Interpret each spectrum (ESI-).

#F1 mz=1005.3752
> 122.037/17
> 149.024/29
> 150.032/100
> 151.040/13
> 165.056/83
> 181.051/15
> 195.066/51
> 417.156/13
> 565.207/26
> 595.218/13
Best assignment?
C52H61O20-; most likely C52H62O20 as [M-H]-. No structure assigned. Class: Furanoid lignans. Confidence 0.87. Energy setting: 27.5.
Peak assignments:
  122.037 C7H6O2-•
  149.024 C8H5O3-
  150.032 C8H6O3-•
  151.040 C8H7O3-
  165.056 C9H9O3-
  181.051 C9H9O4-
  195.066 C10H11O4-
  417.156 C22H25O8-
  565.207 C31H33O10-
  595.218 C32H35O11-
Structure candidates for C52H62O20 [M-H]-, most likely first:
  0.49 COc1cc(C(O)C(CO)Oc2ccc(C(O)C(CO)Oc3c(OC)cc(C4OCC5C(c6cc(OC)c(OC(CO)C(O)c7ccc(O)c(OC)c7)c(OC)c6)OCC45)cc3OC)cc2OC)ccc1O
  0.51 not listed

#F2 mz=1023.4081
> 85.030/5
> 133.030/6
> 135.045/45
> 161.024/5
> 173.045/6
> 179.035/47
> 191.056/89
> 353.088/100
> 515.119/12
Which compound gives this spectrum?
Ion formula probably C49H67O23-. Confidence 0.56. Energy setting: 27.5.
Peak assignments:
  85.030 C4H5O2-
  133.030 C8H5O2-
  135.045 C8H7O2-
  161.024 C9H5O3-
  173.045 C7H9O5-
  179.035 C9H7O4-
  191.056 C7H11O6-
  353.088 C16H17O9-
  515.119 C25H23O12-

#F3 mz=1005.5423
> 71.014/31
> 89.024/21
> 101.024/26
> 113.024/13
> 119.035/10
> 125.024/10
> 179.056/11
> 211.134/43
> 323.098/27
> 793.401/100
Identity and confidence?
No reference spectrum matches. Formula: undetermined. By mass alone: 125.024 C6H5O3-, 119.035 C4H7O4-, 113.024 C5H5O3-, 101.024 C4H5O3-, 89.024 C3H5O3-, 71.014 C3H3O2-. Possible markers: 89.024 (lactate). Energy setting: 27.5.
